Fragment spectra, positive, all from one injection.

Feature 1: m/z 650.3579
(59.0489, 10) "C3H7O+"
(87.0438, 8) "C4H7O2+"
(89.0594, 10) "C4H9O2+"
(103.0386, 54) "C4H7O3+"
(117.0543, 100) "C5H9O3+ from *CCOCC(=O)OC"
(122.0711, 3)
(131.0692, 3)
(133.0856, 6) "C6H13O3+"
(161.0809, 4) "C7H13O4+ from *CCOCCOCC(=O)OC"
ID: [M+NH4]+ of C27H52O16, probably COC(=O)COCCOCCOCCOCCOCCOCCOCCOCCOCCOCCOCCOCC(=O)O. tR 8.6 min.
Possible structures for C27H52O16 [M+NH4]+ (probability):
COC(=O)COCCOCCOCCOCCOCCOCCOCCOCCOCCOCCOCCOCC(=O)O: 0.71
other: 0.29

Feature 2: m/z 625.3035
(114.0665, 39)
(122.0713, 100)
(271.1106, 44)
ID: Tentative composition C26H50NaO15+. This ion alone may not settle the call. tR 9.3 min.

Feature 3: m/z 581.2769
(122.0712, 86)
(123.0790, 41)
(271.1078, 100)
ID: Ion formula C24H46NaO14+; adduct and structure open. This ion alone may not settle the call. tR 9.0 min.

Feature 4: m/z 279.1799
(59.0489, 5) "C3H7O+"
(73.0645, 100) "C4H9O+"
(85.0646, 3)
(87.0438, 18) "C4H7O2+"
(133.0646, 6) "C9H9O+"
(145.0858, 45) "C7H13O3+"
(173.0960, 3)
(175.1113, 7) "C12H15O+"
(219.0997, 5)
(219.1369, 5)
ID: C13H27O6+; most likely C13H26O6 as [M+H]+. No structure assigned. tR 8.6 min.

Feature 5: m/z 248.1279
(83.0854, 17) "C6H11+ from *C1CCCCC1"
(100.1120, 12) "C6H14N+ from *NC1CCCCC1"
(130.0288, 3)
(148.0394, 100) "C8H6NO2+"
(149.0234, 80) "C8H5O3+ from *C(=O)c1ccccc1C(=O)O"
(230.1176, 14) "C14H16NO2+ (loss of H2O)"
ID: [M+H]+ of C14H17NO3, probably 2-(cyclohexylcarbamoyl)benzoic acid, O=C(O)c1ccccc1C(=O)NC1CCCCC1. tR 9.2 min.
Possible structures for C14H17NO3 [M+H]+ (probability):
2-(cyclohexylcarbamoyl)benzoic acid, O=C(O)c1ccccc1C(=O)NC1CCCCC1: 0.76
other: 0.24

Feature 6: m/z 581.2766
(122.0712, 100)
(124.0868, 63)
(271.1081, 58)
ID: Tentative composition C24H46NaO14+. This ion alone may not settle the call. tR 8.9 min.

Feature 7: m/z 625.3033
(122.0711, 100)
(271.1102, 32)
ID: Ion formula C26H50NaO15+; adduct and structure open. This ion alone may not settle the call. tR 9.4 min.

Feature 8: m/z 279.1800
(73.0644, 100) "C4H9O+"
(87.0437, 20) "C4H7O2+"
(107.0484, 5) "C7H7O+"
(133.0645, 10) "C9H9O+"
(145.0856, 42) "C7H13O3+"
(149.0228, 6)
(175.1109, 13) "C12H15O+"
(177.0911, 7) "C11H13O2+"
(191.1067, 5) "C12H15O2+ (loss of CH12O4)"
(193.0501, 5)
(195.0904, 6)
(219.0987, 8)
(219.1360, 12)
(223.1095, 8)
(233.1150, 9)
(251.1025, 8)
(262.1672, 6)
(269.1130, 8)
ID: C13H27O6+; most likely C13H26O6 as [M+H]+. No structure assigned. tR 9.0 min.

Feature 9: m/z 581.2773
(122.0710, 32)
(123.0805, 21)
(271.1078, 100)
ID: Ion formula C24H46NaO14+; adduct and structure open. This ion alone may not settle the call. tR 9.1 min.

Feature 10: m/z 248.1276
(83.0853, 17) "C6H11+ from *C1CCCCC1"
(100.1118, 11) "C6H14N+ from *NC1CCCCC1"
(130.0285, 3)
(148.0392, 100) "C8H6NO2+"
(149.0231, 78) "C8H5O3+ from *C(=O)c1ccccc1C(=O)O"
(230.1172, 14) "C14H16NO2+ (loss of H2O)"
(248.1265, 3) "precursor"
ID: [M+H]+ of C14H17NO3, probably 2-(cyclohexylcarbamoyl)benzoic acid, O=C(O)c1ccccc1C(=O)NC1CCCCC1. Likely class: Benzene and substituted derivatives. tR 9.0 min.
Possible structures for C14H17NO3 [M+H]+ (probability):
2-(cyclohexylcarbamoyl)benzoic acid, O=C(O)c1ccccc1C(=O)NC1CCCCC1: 0.76
other: 0.24

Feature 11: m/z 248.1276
(83.0834, 12)
(83.0885, 4)
(100.1100, 9)
(148.0391, 100) "C8H6NO2+"
(149.0230, 79) "C8H5O3+ from *C(=O)c1ccccc1C(=O)O"
(230.1171, 16) "C14H16NO2+ (loss of H2O)"
(248.1266, 5) "precursor"
ID: [M+H]+ of C14H17NO3, probably 2-(cyclohexylcarbamoyl)benzoic acid, O=C(O)c1ccccc1C(=O)NC1CCCCC1. tR 9.0 min.
Possible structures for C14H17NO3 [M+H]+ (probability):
2-(cyclohexylcarbamoyl)benzoic acid, O=C(O)c1ccccc1C(=O)NC1CCCCC1: 0.76
other: 0.24

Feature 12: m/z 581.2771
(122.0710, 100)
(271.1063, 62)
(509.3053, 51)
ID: Ion formula C24H46NaO14+; adduct and structure open. This ion alone may not settle the call. tR 8.7 min.

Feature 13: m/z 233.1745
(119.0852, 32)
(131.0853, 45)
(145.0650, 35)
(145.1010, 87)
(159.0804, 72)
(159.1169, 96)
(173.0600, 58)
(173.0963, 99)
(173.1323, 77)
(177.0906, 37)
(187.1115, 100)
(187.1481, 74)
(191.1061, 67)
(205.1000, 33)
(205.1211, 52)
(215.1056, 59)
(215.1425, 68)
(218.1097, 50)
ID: Not annotated. tR 9.5 min.

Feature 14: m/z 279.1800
(59.0489, 6) "C3H7O+"
(73.0645, 100) "C4H9O+"
(85.0646, 3)
(87.0438, 18) "C4H7O2+"
(133.0645, 8) "C9H9O+"
(145.0858, 47) "C7H13O3+"
(175.1117, 8) "C12H15O+"
(201.0909, 4)
(219.1003, 5)
(219.1366, 5)
(261.1454, 3)
ID: C13H27O6+; most likely C13H26O6 as [M+H]+. No structure assigned. tR 8.6 min.

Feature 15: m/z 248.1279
(83.0853, 18) "C6H11+ from *C1CCCCC1"
(100.1119, 11) "C6H14N+ from *NC1CCCCC1"
(148.0394, 100) "C8H6NO2+"
(149.0233, 81) "C8H5O3+ from *C(=O)c1ccccc1C(=O)O"
(230.1176, 13) "C14H16NO2+ (loss of H2O)"
(248.1271, 3) "precursor"
ID: [M+H]+ of C14H17NO3, probably 2-(cyclohexylcarbamoyl)benzoic acid, O=C(O)c1ccccc1C(=O)NC1CCCCC1. tR 9.2 min.
Possible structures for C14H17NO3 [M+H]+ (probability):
2-(cyclohexylcarbamoyl)benzoic acid, O=C(O)c1ccccc1C(=O)NC1CCCCC1: 0.76
other: 0.24

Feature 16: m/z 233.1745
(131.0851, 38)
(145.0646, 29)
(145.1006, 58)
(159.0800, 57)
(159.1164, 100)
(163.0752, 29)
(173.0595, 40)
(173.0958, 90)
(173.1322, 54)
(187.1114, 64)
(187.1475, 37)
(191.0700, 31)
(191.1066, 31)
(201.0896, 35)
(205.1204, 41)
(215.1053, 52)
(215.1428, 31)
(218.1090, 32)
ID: Not annotated. tR 9.4 min.

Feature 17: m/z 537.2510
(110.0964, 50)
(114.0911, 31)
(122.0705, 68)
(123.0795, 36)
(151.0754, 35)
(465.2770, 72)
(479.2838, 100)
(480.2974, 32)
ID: Ion formula C22H42NaO13+; adduct and structure open. This ion alone may not settle the call. tR 8.6 min.

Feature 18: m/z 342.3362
(81.0713, 5)
(95.0871, 8)
(97.1028, 3)
(109.1027, 7)
(123.1168, 3)
(294.3156, 13) "C20H40N+ (loss of CH4O2)"
(295.3191, 4)
(306.3156, 8) "C21H40N+ (loss of 2 H2O)"
(324.3261, 100) "C21H42NO+ (loss of H2O)"
(325.3293, 35)
(342.3365, 40) "precursor"
ID: Tentative composition C21H44NO2+. This scan alone may not settle the call. tR 9.4 min.

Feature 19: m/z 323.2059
(59.0489, 77) "C3H7O+"
(100.0755, 8)
(103.0751, 23) "C5H11O2+"
(109.0645, 5) "C7H9O+"
(117.0908, 5) "C6H13O2+"
(117.1019, 18)
(118.1054, 11)
(131.0701, 100) "C6H11O3+"
(186.1674, 6)
(189.0906, 7)
(203.1070, 8)
(217.0856, 5)
(217.1214, 7)
(227.1053, 5)
(241.1212, 5)
(245.1168, 5)
(254.2305, 7)
(263.1281, 5)
ID: C15H31O7+; most likely C15H30O7 as [M+H]+. No structure assigned. tR 8.6 min.

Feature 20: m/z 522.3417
(110.0962, 100) "C7H12N+"
(111.0994, 6)
(416.3158, 18) "C26H42NO3+"
(417.3195, 4)
(434.3263, 33) "C26H44NO4+ (loss of C3H4O3)"
(435.3294, 8)
(486.3213, 12) "C29H44NO5+ (loss of 2 H2O)"
(504.2717, 4)
(504.3465, 41)
(505.3350, 12)
ID: C29H48NO7+; most likely C29H47NO7 as [M+H]+. No structure assigned. This scan alone may not settle the call. tR 9.6 min.

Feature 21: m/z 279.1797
(59.0489, 3)
(73.0646, 100) "C4H9O+"
(87.0438, 18) "C4H7O2+"
(133.0649, 3)
(145.0859, 42) "C7H13O3+"
(175.1117, 6) "C12H15O+"
(219.1006, 4)
(219.1363, 3)
(233.1159, 3)
ID: C13H27O6+; most likely C13H26O6 as [M+H]+. No structure assigned. tR 8.8 min.

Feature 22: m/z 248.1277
(83.0853, 18) "C6H11+ from *C1CCCCC1"
(100.1118, 11) "C6H14N+ from *NC1CCCCC1"
(148.0392, 100) "C8H6NO2+"
(149.0232, 78) "C8H5O3+ from *C(=O)c1ccccc1C(=O)O"
(230.1173, 15) "C14H16NO2+ (loss of H2O)"
(248.1266, 4) "precursor"
ID: [M+H]+ of C14H17NO3, probably 2-(cyclohexylcarbamoyl)benzoic acid, O=C(O)c1ccccc1C(=O)NC1CCCCC1. tR 8.9 min.
Possible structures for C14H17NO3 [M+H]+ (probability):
2-(cyclohexylcarbamoyl)benzoic acid, O=C(O)c1ccccc1C(=O)NC1CCCCC1: 0.76
other: 0.24

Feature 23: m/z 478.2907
(102.0660, 11) "C3H8N3O+"
(436.2696, 4) "C24H38NO6+ (loss of CH2N2)"
(443.2534, 4) "C25H35N2O5+ (loss of H2O + NH3)"
(460.2002, 4)
(460.2259, 4)
(460.2805, 94) "C25H38N3O5+ (loss of H2O)"
(461.2837, 25)
(478.2910, 100) "precursor"
ID: C25H40N3O6+; most likely C25H39N3O6 as [M+H]+. No structure assigned. tR 8.5 min.

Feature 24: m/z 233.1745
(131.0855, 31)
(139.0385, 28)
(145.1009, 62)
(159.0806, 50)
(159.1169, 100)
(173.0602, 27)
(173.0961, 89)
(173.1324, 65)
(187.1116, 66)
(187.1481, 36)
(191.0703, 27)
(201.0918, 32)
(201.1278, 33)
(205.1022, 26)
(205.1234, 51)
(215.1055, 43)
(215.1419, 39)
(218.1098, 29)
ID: Unassigned. tR 9.4 min.

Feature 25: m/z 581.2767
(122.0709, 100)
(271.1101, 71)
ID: C24H46NaO14+; most likely C24H46O14 as [M+Na]+. No structure assigned. This ion alone may not settle the call. tR 8.7 min.

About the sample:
Source given for the study: environmental samples
MS platform: Q Exactive
Preparation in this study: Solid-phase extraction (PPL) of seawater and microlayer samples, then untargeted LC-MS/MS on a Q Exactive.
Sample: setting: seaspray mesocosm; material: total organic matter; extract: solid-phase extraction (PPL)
Data set: Environmental MEtabolomics from SEASCAPE Ocean Seaspray Mesocosm Experiment 2019
